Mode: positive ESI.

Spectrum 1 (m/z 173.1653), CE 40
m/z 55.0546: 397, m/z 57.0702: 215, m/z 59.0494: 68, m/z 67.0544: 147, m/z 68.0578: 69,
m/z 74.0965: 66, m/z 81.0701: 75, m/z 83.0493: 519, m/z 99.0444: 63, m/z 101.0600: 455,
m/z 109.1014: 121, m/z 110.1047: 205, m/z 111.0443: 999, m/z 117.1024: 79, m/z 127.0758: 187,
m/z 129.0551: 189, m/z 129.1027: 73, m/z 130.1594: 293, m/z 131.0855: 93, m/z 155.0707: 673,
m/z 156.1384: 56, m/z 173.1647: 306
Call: Likely formula C9H20N2O ([M+H]+, ion C9H21N2O+). The spectrum may be mixed. Retention 1351 s.

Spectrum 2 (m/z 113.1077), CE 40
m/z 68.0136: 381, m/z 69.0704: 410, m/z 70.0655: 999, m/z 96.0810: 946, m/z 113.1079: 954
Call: Likely formula C6H12N2 ([M+H]+, ion C6H13N2+). (p = 0.88) The spectrum may be mixed. Retention 1348 s.
Annotated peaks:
69.0704 C5H9+ (loss of CH4N2)
70.0655 C4H8N+ (loss of C2H5N)
96.0810 C6H10N+ (loss of NH3)
113.1079 C6H13N2+ precursor

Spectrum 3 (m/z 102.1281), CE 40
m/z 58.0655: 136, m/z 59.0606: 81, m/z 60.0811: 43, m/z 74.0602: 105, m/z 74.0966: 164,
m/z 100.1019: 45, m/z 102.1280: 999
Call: Likely formula C6H15N ([M+H]+, ion C6H16N+). (p = 0.81) The spectrum may be mixed. Retention 1345 s.
Annotated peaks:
58.0655 C3H8N+ (loss of C3H8)
60.0811 C3H10N+ (loss of C3H6)
74.0966 C4H12N+ (loss of C2H4)
102.1280 C6H16N+ precursor
Candidates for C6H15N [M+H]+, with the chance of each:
Triethylamine, CCN(CC)CC 0.34
hexylamine, CCCCCCN 0.03
something else 0.63

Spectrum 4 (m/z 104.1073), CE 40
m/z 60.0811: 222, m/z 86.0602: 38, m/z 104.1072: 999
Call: Likely Choline, C[N+](C)(C)CCO or a close isomer (C5H14NO, [M]+). (p = 0.84) The spectrum may be mixed. Retention 1347 s.
Annotated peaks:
60.0811 C3H10N+ (loss of C2H4O)
104.1072 C5H14NO+ precursor
Candidates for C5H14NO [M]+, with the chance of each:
Choline, C[N+](C)(C)CCO 0.45
something else 0.55

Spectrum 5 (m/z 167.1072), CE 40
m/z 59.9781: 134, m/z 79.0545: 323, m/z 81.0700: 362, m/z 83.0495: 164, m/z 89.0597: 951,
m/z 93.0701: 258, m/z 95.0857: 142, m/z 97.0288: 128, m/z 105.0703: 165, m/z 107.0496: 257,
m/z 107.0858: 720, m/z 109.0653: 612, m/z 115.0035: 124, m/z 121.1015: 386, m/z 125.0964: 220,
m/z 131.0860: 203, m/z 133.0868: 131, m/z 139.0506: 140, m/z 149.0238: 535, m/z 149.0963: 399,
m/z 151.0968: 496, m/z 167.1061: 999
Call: Likely formula C10H14O2 ([M+H]+, ion C10H15O2+). (p = 0.86) The spectrum may be mixed. Retention 1351 s.
Annotated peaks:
79.0545 C6H7+ (loss of C4H8O2)
81.0700 C6H9+ (loss of C4H6O2)
83.0495 C5H7O+ (loss of C5H8O)
93.0701 C7H9+ (loss of C3H6O2)
95.0857 C7H11+ (loss of C3H4O2)
97.0288 C5H5O2+ (loss of C5H10)
105.0703 C8H9+ (loss of C2H6O2)
107.0496 C7H7O+ (loss of C3H8O)
107.0858 C8H11+ (loss of C2H4O2)
109.0653 C7H9O+ (loss of C3H6O)
121.1015 C9H13+ (loss of CH2O2)
125.0964 C8H13O+ (loss of C2H2O)
131.0860 C10H11+ (loss of 2 H2O)
149.0963 C10H13O+ (loss of H2O)
167.1061 C10H15O2+ precursor

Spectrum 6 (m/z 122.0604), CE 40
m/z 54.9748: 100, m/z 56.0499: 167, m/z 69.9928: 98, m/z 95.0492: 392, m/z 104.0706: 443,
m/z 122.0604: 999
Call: Likely formula C7H7NO ([M+H]+, ion C7H8NO+). The spectrum may be mixed. Retention 1346 s.

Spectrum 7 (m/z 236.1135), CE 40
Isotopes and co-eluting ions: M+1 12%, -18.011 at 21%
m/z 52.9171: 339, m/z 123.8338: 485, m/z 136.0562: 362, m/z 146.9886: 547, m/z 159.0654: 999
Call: [M+NH4]+ of C9H14O6; a weak lead is triacetin, CC(=O)OCC(COC(C)=O)OC(C)=O or something close to it. Retention 1351 s.

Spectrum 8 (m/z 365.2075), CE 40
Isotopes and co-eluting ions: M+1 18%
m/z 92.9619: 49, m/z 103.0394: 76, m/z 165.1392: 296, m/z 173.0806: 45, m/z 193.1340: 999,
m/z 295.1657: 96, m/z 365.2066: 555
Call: Formula candidates: C19H29N2O5+, score 0.73. Assuming C19H29N2O5+: fragment formulas: 295.1657 C15H23N2O4+, 193.1340 C11H17N2O+, 173.0806 C8H13O4+, 165.1392 C10H17N2+, 103.0394 C4H7O3+. Retention 1347 s.

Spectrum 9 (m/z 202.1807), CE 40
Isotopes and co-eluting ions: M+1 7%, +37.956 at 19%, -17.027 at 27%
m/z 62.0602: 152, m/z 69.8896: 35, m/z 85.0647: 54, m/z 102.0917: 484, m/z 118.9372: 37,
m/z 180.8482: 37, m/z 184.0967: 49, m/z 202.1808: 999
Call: [M+H]+ of C11H23NO2; a weak lead is 4-Hydroxy-1-(2-hydroxyethyl)-2,2,6,6-tetramethylpiperidine, CC1(C)CC(O)CC(C)(C)N1CCO or something close to it. (p = 0.51). Retention 1350 s.
Annotated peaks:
62.0602 C2H8NO+
85.0647 C5H9O+
102.0917 C5H12NO+
202.1808 C11H24NO2+ precursor
Candidates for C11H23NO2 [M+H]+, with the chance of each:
4-Hydroxy-1-(2-hydroxyethyl)-2,2,6,6-tetramethylpiperidine, CC1(C)CC(O)CC(C)(C)N1CCO 0.38
1-(2-hydroxyethyl)-2,2,5,6-tetramethylpiperidin-4-ol, CC1C(O)CC(C)(C)N(CCO)C1C 0.04
1-(2-hydroxyethyl)-2,2,5,5-tetramethylpiperidin-4-ol, CC1(C)CN(CCO)C(C)(C)CC1O 0.04
something else 0.54

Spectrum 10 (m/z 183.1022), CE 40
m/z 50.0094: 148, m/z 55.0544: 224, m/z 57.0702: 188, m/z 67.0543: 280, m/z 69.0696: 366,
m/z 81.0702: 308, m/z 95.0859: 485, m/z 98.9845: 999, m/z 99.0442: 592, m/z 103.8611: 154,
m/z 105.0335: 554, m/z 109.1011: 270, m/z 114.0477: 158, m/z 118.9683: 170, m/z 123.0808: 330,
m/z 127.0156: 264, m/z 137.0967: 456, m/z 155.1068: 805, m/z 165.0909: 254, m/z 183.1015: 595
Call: Composition C10H15O3+; not identified further. (p = 1.00) The spectrum may be mixed. Retention 1347 s.
Annotated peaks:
55.0544 C4H7+
57.0702 C4H9+
67.0543 C5H7+
69.0696 C5H9+
81.0702 C6H9+
95.0859 C7H11+ (loss of C3H4O3)
99.0442 C5H7O2+ (loss of C5H8O)
105.0335 C7H5O+ (loss of C3H10O2)
109.1011 C8H13+ (loss of C2H2O3)
114.0477 C9H6+•
123.0808 C8H11O+ (loss of C2H4O2)
137.0967 C9H13O+ (loss of CH2O2)
155.1068 C9H15O2+ (loss of CO)
165.0909 C10H13O2+ (loss of H2O)
183.1015 C10H15O3+ precursor

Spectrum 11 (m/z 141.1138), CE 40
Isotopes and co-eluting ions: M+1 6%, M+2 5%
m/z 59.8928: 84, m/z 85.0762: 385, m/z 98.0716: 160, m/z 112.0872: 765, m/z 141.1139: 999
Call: [M+H]+ of C6H12N4; a weak lead is Methenamine, C1N2CN3CN1CN(C2)C3 or something close to it. (p = 0.63). Retention 1346 s.
Annotated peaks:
85.0762 C4H9N2+ (loss of C2H4N2)
98.0716 C4H8N3+ (loss of C2H5N)
112.0872 C5H10N3+ (loss of CH3N)
141.1139 C6H13N4+ precursor
Candidates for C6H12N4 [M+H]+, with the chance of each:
Methenamine, C1N2CN3CN1CN(C2)C3 0.30
1,3,5-triazatricyclo[3.3.1.03,7]nonan-7-amine, NC12CN3CN(CN1C3)C2 0.05
1,2,3,4,5,6,7,8-octahydropyrazino[2,3-b]pyrazine, C1CNC2=C(N1)NCCN2 0.05
something else 0.60

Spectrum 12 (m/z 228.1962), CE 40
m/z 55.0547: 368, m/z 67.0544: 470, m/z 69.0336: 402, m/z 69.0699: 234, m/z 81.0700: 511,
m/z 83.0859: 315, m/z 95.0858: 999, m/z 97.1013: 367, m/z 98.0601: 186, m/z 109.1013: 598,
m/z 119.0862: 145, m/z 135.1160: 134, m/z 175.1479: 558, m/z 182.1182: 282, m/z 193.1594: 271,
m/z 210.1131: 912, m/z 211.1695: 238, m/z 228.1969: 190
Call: Likely formula C13H25NO2 ([M+H]+, ion C13H26NO2+). (p = 0.81) The spectrum may be mixed. Retention 1347 s.
Annotated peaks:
55.0547 C4H7+
67.0544 C5H7+
69.0336 C4H5O+
69.0699 C5H9+
81.0700 C6H9+
83.0859 C6H11+
95.0858 C7H11+
97.1013 C7H13+
98.0601 C5H8NO+
109.1013 C8H13+
119.0862 C9H11+
175.1479 C13H19+ (loss of 2 H2O + NH3)
193.1594 C13H21O+ (loss of H2O + NH3)
211.1695 C13H23O2+ (loss of NH3)
228.1969 C13H26NO2+ precursor

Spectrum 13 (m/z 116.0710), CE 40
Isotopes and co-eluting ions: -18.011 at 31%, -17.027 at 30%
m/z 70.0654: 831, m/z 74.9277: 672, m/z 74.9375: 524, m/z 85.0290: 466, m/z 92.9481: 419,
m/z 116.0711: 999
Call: Likely formula C5H9NO2 ([M+H]+, ion C5H10NO2+). Retention 1350 s.

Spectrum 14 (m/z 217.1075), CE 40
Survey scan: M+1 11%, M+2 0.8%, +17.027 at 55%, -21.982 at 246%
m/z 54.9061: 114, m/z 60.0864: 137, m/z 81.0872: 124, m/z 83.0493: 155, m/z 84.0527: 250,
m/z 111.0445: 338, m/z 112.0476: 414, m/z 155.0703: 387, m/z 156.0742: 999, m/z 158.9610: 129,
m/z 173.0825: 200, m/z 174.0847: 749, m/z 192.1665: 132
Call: Composition C10H17O5+; not identified further. This ion alone may not settle the call. Much of the strong signal is not assigned to this ion. Retention 1347 s.

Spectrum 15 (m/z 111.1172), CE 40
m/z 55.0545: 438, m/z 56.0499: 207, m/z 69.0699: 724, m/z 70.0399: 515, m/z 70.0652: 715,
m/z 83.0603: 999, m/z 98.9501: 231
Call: Precursor loses C3H6 to 69.0699, C4H8 to 55.0545. Fragments with one fitting formula: 69.0699 C5H9+, 55.0545 C4H7+. The spectrum may be mixed. Retention 1346 s.

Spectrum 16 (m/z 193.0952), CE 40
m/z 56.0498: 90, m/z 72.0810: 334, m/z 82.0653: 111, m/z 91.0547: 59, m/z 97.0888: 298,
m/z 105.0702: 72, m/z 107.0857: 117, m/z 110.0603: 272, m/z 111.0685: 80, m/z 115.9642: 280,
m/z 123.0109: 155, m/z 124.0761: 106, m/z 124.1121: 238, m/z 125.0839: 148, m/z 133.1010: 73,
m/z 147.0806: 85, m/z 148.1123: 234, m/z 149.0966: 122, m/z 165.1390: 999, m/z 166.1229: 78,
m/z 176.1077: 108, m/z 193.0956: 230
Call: Composition C8H14N2NaO2+; not identified further. This ion alone may not settle the call. The spectrum may be mixed. Retention 1348 s.

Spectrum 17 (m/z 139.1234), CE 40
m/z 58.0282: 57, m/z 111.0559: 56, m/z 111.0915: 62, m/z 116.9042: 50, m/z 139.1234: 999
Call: Composition C8H15N2+; not identified further. The spectrum may be mixed. Retention 1348 s.

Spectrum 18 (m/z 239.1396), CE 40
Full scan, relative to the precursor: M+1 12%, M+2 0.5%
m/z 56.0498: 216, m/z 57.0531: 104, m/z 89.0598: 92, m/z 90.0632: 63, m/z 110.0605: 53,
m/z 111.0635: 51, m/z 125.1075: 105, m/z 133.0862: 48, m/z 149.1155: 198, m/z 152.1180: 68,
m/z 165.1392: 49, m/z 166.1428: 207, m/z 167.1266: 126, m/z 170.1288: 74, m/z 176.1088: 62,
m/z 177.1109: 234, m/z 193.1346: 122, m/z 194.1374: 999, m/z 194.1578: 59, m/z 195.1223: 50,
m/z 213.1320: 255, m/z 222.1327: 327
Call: Tentative composition C12H19N2O3+. This ion alone may not settle the call. Much of the strong signal is not assigned to this ion. Retention 1350 s.

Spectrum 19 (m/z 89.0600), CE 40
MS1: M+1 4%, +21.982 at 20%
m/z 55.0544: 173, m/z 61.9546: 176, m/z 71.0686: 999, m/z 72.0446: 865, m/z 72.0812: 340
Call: Tentative composition C4H9O2+. Retention 1349 s.

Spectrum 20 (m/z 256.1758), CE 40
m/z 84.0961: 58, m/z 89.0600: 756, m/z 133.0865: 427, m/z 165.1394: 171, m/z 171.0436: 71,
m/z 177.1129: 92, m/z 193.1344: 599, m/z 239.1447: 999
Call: Tentative composition C10H26NO6+. The call may need more than this one scan. Much of the strong signal is not assigned to this ion. The spectrum may be mixed. Retention 1346 s.

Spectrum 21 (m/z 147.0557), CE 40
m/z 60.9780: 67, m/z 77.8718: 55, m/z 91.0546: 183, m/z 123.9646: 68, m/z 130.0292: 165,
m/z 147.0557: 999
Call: Likely formula C8H6N2O ([M+H]+, ion C8H7N2O+). (p = 0.81) The spectrum may be mixed. Retention 1350 s.
Annotated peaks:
91.0546 C7H7+ (loss of CN2O)
147.0557 C8H7N2O+ precursor
Candidates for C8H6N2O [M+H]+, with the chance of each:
4H-phthalazin-1-one, O=C1N=NCc2ccccc21 0.28
2-aminoindol-3-one, NC1=Nc2ccccc2C1=O 0.17
3-imino-1-pyridin-3-ylprop-2-en-1-one, N=C=CC(=O)c1cccnc1 0.12
4-cyanobenzamide, N#Cc1ccc(C(N)=O)cc1 0.07
something else 0.36

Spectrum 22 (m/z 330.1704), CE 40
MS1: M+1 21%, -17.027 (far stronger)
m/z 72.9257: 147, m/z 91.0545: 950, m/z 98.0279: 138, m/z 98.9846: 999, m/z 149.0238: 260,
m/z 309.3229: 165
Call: Tentative composition C19H24NO4+. Much of the strong signal is not assigned to this ion. Retention 1351 s.

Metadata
Instrument: Thermo Q Exactive HF-X Orbitrap
Preparation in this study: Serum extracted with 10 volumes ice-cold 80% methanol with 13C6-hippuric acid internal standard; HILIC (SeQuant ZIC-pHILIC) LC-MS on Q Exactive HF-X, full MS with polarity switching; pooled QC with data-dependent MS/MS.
Run type: pooled QC
Method: positive ion data-dependent MS/MS
Sample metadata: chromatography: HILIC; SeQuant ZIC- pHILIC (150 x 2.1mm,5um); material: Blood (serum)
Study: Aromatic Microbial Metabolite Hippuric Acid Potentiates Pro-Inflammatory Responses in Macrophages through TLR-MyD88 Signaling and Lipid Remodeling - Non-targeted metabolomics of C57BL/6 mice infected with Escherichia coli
